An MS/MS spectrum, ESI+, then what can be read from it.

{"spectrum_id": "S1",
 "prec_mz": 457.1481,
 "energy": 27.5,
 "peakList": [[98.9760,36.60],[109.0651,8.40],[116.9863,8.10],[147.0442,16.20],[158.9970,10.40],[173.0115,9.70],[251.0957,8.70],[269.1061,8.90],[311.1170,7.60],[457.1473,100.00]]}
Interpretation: Small ions: 109.0651 C7H9O+.

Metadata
Study organism: Zanthoxylum armatum
Mass spectrometer: Q Exactive
Title: Reference metabolome of Zanthoxylum armatum, several tissues, redundant spectra removed
